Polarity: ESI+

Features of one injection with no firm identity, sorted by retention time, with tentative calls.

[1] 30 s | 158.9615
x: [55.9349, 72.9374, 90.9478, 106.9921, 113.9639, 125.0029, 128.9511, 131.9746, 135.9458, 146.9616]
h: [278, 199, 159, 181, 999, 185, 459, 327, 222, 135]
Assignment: Reads as inorganic or metal-containing ion.

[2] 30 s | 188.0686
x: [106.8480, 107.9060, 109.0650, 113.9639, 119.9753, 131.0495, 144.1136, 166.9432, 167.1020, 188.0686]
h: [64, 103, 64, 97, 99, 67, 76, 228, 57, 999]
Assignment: Best ion formula, uncertain: C9H11NNaO2+. This ion alone may not settle the call.

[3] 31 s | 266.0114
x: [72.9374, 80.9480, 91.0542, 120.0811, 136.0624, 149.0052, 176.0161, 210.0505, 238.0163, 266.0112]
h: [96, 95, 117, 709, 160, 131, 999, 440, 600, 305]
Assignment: Mass differences fit CO to 238.0163. Fragments with one fitting formula: 91.0542 C7H7+.

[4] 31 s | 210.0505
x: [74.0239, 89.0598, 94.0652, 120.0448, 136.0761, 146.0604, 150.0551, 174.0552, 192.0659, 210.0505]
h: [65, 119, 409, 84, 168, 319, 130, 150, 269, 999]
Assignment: Fragments with one fitting formula: 89.0598 C4H9O2+, 74.0239 C2H4NO2+. Commonly read as 89.0598 (polyethylene glycol unit), though other structures fit.

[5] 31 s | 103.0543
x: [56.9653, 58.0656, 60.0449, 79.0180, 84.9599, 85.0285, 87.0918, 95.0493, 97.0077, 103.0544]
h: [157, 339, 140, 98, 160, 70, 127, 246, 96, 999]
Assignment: Composition C8H7+; not identified further. Possibly formed in the source.

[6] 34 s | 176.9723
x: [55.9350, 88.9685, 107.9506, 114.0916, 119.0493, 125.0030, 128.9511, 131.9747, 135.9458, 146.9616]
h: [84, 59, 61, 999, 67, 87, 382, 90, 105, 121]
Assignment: Reads as inorganic or metal-containing ion.

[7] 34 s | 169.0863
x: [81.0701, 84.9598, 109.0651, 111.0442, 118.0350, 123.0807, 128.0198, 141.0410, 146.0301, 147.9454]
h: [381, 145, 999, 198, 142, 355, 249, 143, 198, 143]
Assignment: Mass differences fit CH2O2 to 123.0807, C2H4O2 to 109.0651. Fragments with one fitting formula: 123.0807 C8H11O+, 111.0442 C6H7O2+, 109.0651 C7H9O+, 81.0701 C6H9+. Ranked ion formulas (unconfirmed): C9H13O3+ (score 0.37, explains 35%).

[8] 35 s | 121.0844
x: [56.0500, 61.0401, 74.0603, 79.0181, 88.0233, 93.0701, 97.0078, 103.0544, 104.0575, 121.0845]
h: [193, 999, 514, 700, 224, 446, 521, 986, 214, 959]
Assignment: Best ion formula, uncertain: C8H10N+. The selected precursor is its M+1 isotope peak.
